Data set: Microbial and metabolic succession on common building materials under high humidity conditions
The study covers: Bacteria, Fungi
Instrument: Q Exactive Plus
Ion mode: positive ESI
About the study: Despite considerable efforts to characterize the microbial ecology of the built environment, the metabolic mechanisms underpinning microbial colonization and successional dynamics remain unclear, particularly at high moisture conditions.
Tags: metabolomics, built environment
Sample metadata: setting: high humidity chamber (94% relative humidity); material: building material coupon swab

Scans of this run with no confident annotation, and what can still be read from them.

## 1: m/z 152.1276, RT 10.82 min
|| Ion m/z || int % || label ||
|| 59.050 || 14 || C3H7O+ ||
|| 73.065 || 100 || C4H9O+ ||
|| 88.005 || 17 ||  ||
|| 89.003 || 9 ||  ||
|| 89.060 || 50 || C4H9O2+ ||
|| 97.010 || 12 ||  ||
|| 115.964 || 16 ||  ||
|| 117.091 || 14 || C6H13O2+ ||
|| 133.975 || 5 ||  ||
|| 135.101 || 29 || C6H15O3+ ||
Assignment: [M+NH4]+ of C6H14O3; best candidate, uncertain: 2-(2-Ethoxyethoxy)ethanol, CCOCCOCCO. Class: Organooxygen compounds. Confidence 0.64.
Structure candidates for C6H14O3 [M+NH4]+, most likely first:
- 64% 2-(2-Ethoxyethoxy)ethanol, CCOCCOCCO
- 36% other

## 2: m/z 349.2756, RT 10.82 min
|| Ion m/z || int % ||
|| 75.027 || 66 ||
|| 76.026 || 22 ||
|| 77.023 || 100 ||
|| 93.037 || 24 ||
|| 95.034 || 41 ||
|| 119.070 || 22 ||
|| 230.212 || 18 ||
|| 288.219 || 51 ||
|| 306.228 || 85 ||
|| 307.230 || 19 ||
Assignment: Small ions: 119.070 C5H11O3+, 77.023 C2H5O3+.

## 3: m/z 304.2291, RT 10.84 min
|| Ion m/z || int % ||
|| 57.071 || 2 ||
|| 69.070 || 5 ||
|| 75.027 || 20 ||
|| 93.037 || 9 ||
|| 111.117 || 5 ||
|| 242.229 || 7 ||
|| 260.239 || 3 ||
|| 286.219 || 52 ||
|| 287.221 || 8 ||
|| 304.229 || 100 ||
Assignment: Tentative formulas, best first: C16H34NO2S+ (score 0.39, explains 82%). Neutral losses: H2O to 286.219. Small ions: 111.117 C8H15+, 69.070 C5H9+.

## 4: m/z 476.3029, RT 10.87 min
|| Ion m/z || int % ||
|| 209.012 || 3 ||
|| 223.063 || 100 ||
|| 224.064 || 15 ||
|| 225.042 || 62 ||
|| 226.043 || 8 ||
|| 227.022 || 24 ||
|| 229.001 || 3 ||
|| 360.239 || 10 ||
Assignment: Likely siloxane background ion. Confidence 0.95.

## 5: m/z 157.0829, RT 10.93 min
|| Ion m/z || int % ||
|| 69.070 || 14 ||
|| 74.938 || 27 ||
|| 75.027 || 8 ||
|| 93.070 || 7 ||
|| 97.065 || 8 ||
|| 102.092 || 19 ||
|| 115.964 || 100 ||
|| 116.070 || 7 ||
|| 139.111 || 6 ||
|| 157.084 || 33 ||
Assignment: The ion is C6H14NaO3+. Another ion of the same compound would help confirm this. Some main peaks are unassigned, so the spectrum may be mixed.

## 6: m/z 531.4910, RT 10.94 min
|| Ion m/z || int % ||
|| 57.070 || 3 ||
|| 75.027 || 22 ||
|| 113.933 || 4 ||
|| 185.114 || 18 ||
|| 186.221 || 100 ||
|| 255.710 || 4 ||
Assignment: Tentative formulas, best first: C31H67N2O2S+ (score 0.15, explains 67%).

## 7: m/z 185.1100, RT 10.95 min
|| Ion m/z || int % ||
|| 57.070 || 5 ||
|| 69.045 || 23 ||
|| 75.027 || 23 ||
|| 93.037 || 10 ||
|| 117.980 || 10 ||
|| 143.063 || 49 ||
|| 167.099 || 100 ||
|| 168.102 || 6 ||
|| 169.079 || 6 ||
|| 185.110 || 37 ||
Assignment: Neutral losses: H2O to 167.099, C3H6 to 143.063. Small ions: 69.045 C3H5N2+.

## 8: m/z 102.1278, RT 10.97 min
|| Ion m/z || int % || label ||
|| 58.066 || 3 || C3H8N+ ||
|| 60.045 || 2 ||  ||
|| 74.060 || 4 ||  ||
|| 74.097 || 16 || C4H12N+ ||
|| 90.023 || 2 ||  ||
|| 102.128 || 100 || C6H16N+ (precursor) ||
Assignment: [M+H]+ of C6H15N, probably Triethylamine, CCN(CC)CC. Class: Organonitrogen compounds. Confidence 0.80.
Structure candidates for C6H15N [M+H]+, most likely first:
- 80% Triethylamine, CCN(CC)CC
- 20% other

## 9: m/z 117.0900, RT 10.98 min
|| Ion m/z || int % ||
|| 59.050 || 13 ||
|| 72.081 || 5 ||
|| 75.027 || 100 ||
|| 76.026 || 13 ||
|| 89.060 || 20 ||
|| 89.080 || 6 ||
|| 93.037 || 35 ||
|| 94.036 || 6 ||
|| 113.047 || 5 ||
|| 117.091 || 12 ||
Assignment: The ion is C6H13O2+. This scan alone may not settle the call. Some main peaks are unassigned, so the spectrum may be mixed.

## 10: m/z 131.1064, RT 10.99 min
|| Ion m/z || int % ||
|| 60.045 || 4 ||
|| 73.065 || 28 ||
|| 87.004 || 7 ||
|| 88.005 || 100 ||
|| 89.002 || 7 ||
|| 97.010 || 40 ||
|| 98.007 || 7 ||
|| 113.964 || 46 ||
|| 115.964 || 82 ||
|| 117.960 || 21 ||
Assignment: Ion C7H15O2+, likely [M+H]+ of C7H14O2; structure open. Some main peaks are unassigned, so the spectrum may be mixed.

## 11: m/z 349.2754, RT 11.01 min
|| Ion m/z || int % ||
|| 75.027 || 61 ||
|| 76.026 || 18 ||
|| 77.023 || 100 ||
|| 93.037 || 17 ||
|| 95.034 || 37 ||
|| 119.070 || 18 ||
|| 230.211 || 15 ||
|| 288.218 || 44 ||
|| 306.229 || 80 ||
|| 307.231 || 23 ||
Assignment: Small ions: 119.070 C5H11O3+, 77.023 C2H5O3+.

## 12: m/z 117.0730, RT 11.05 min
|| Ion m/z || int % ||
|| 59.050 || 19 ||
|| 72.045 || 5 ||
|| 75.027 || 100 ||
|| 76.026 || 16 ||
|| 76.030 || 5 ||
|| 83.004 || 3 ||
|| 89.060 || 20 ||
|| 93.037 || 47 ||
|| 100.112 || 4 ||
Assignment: The ion is C6H13S+. This scan alone may not settle the call. Some main peaks are unassigned, so the spectrum may be mixed.

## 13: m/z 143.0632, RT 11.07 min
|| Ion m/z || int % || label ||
|| 55.055 || 7 || C4H7+ ||
|| 69.042 || 4 ||  ||
|| 69.045 || 33 || C3H5N2+ ||
|| 75.027 || 11 || C3H7S+ ||
|| 85.065 || 4 ||  ||
|| 97.102 || 8 ||  ||
|| 104.848 || 4 ||  ||
|| 143.063 || 100 || C6H11N2S+ (precursor) ||
Assignment: Ion C6H11N2S+, likely [M+H]+ of C6H10N2S; structure open. Class: Azoles. Confidence 0.81.
Structure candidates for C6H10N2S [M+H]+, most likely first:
- 29% 3-imidazol-1-ylpropane-1-thiol, SCCCn1ccnc1
- 71% other

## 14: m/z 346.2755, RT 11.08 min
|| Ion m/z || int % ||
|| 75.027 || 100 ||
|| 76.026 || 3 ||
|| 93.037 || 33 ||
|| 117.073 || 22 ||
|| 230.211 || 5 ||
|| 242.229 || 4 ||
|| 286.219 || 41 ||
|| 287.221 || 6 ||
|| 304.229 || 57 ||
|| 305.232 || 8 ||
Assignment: Tentative formulas, best first: C19H40NO2S+ (score 0.09, explains 82%). Neutral losses: C3H6 to 304.229.

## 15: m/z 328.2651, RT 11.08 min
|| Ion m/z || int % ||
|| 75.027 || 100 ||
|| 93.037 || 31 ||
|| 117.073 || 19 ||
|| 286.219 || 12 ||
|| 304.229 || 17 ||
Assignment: Tentative formulas, best first: C19H38NOS+ (score 0.14, explains 67%). Neutral losses: C3H6 to 286.219.
